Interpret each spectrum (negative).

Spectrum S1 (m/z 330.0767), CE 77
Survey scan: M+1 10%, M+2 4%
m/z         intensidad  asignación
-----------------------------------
57.976      48.88       CNS-
59.014      100.00      C2H3O2-
61.988      53.86
74.025      52.05       C2H4NO2-
78.959      90.14
91.098      29.15
95.929      29.13
141.017     31.35       C4H3N3O3-•
159.110     32.23
167.044     94.78
190.110     30.32
196.109     39.40       C9H14N3O2-
240.098     45.83       C10H14N3O4- loss of C2H2O2S
252.099     44.21       C11H14N3O4- loss of CH2O2S
Composition C12H16N3O6S-; not identified further. Likely class: Carboxylic acids and derivatives. This scan alone may not settle the call. Confidence 0.97. Observed at 423 s.

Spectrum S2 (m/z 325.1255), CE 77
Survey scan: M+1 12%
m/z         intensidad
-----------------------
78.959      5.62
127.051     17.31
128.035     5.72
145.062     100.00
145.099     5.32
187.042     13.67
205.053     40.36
Losses from the precursor: C6H12O6 to 145.062. Small ions: 145.099 C6H13N2O2-, 145.062 C5H9N2O3-, 128.035 C5H6NO3-, 127.051 C5H7N2O2-. Formula: undetermined. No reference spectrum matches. Observed at 425 s.

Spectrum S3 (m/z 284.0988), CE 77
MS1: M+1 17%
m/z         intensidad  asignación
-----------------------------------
59.014      4.00        C2H3O2-
72.009      14.44       C2H2NO2-
74.025      6.92        C2H4NO2-
78.959      9.84
104.035     100.00      C3H6NO3-
155.119     3.68
222.014     12.19
266.022     4.01
Ion formula probably C9H18NO9-. Another ion of the same compound would help confirm this. Confidence 0.72. Observed at 426 s.

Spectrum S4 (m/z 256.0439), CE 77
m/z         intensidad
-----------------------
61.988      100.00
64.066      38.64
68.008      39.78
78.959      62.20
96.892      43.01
Composition C8H11NNaO7-; not identified further. Another ion of the same compound would help confirm this. Observed at 428 s.

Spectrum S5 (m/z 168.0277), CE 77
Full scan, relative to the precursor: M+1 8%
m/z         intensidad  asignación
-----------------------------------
72.009      2.71        C2H2NO2- loss of C3H5NaO2
78.919      3.89
78.959      1.97
86.970      2.72        NaO4- loss of C5H7N
98.025      5.15        C4H4NO2- loss of CH3NaO2
100.040     50.05       C4H6NO2- loss of CHNaO2
140.034     6.38        C4H7NNaO3- loss of CO
168.028     100.00      C5H7NNaO4- (precursor)
[M+Na-2H]- of C5H9NO4, probably glutamic acid, NC(CCC(=O)O)C(=O)O. Likely class: Carboxylic acids and derivatives. Another ion of the same compound would help confirm this. Confidence 0.89. Observed at 430 s.

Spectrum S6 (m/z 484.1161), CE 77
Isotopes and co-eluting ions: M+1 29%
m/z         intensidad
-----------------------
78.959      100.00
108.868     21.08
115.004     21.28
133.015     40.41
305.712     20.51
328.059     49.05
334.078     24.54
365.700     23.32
Small ions: 115.004 C4H3O4-. Tentative formulas, best first: C24H23NO8P- (score 0.40, explains 70%). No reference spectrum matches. Observed at 431 s.

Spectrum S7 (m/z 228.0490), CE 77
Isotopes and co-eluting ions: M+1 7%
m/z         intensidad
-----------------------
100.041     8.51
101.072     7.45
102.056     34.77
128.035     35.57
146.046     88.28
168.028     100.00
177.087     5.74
Losses from the precursor: C2H4O2 to 168.028. Small ions: 146.046 C5H8NO4-, 128.035 C5H6NO3-, 102.056 C4H8NO2-, 100.041 C4H6NO2-. Formula: undetermined. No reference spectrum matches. Observed at 432 s.

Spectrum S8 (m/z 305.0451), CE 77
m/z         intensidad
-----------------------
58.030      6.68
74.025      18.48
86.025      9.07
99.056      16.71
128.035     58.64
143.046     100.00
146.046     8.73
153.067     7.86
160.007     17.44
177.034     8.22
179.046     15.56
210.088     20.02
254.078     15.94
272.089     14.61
Tentative formulas, best first: C10H13N2O7S- (score 0.58, explains 81%). The first would be C10H14N2O7S as [M-H]-. Assuming C10H13N2O7S-: fragment formulas: 179.046 C8H7N2O3-, 177.034 C5H9N2O3S-, 160.007 C5H6NO3S-, 153.067 C7H9N2O2-, 146.046 C5H8NO4-, 143.046 C5H7N2O3-, 128.035 C5H6NO3-, 99.056 C4H7N2O-, 86.025 C3H4NO2-, 74.025 C2H4NO2-, 58.030 C2H4NO-. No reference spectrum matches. The spectrum may be mixed. Observed at 433 s.

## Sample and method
Source: Mus musculus
Acquired on: Thermo orbitrap exploris 240
Genotype: control (empty vector)
Material: differentiated brown adipocytes
Treatment: unlabeled BCAA
Run details: chromatography: HILIC; ACQUITY UPLC BEH Amide (100 × 2.1mm, 1.7um)
Dataset: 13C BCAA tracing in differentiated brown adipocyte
